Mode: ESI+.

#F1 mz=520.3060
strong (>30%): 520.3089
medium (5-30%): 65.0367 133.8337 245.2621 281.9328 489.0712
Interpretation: Ion formula probably C27H47NNaO5S+. Another ion of the same compound would help confirm this. Elutes at 224 s.

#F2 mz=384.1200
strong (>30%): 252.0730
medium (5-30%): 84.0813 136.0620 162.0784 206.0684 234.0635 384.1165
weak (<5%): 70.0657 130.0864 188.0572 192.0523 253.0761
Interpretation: Fragments with one fitting formula: 136.0620 C5H6N5+, 84.0813 C5H10N+. Elutes at 35 s.

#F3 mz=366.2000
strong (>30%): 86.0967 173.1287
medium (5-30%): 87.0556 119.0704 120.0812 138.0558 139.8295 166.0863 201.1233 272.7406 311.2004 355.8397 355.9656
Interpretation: Tentatively Ser-Leu-Phe, CC(C)CC(NC(=O)C(N)CO)C(=O)NC(Cc1ccccc1)C(=O)O or a related isomer (C18H27N3O5, [M+H]+). Likely class: Polypeptides. Estimated probability 0.52. Elutes at 180 s.
Annotated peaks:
m/z 201.1233 C9H17N2O3+
m/z 173.1287 C8H17N2O2+
m/z 166.0863 C9H12NO2+
m/z 138.0558 C7H8NO2+
m/z 120.0812 C8H10N+
m/z 119.0704 C5H11O3+
m/z 87.0556 C3H7N2O+
m/z 86.0967 C5H12N+
Candidates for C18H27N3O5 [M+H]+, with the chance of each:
Ser-Leu-Phe, CC(C)CC(NC(=O)C(N)CO)C(=O)NC(Cc1ccccc1)C(=O)O 0.26
Ser-Ile-Phe, CCC(C)C(NC(=O)C(N)CO)C(=O)NC(Cc1ccccc1)C(=O)O 0.07
other 0.67

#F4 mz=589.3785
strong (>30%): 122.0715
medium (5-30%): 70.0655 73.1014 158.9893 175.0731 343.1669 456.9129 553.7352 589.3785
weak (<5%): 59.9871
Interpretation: Fragments with one fitting formula: 122.0715 C6H8N3+, 73.1014 C5H13+, 70.0655 C4H8N+. Elutes at 228 s.

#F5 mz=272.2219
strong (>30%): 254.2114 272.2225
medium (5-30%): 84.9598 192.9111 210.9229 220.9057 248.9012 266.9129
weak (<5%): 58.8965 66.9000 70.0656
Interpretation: Ion formula C15H30NO3+; adduct and structure open. Elutes at 194 s.

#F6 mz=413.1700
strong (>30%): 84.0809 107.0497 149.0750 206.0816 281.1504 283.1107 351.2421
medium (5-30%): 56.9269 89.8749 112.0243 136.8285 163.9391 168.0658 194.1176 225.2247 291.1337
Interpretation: Fragments with one fitting formula: 168.0658 C8H10NO3+, 107.0497 C7H7O+, 84.0809 C5H10N+. Commonly read as 84.0809 (lysine or pipecolate immonium), though other structures fit. Elutes at 195 s.

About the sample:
Organism or sample type: Rattus norvegicus
MS platform: Q Exactive
Preparation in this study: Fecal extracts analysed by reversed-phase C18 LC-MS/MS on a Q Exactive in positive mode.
Material: feces
Treatment: prebiotic diet
Dataset: ONR Primary - Rat - fecal
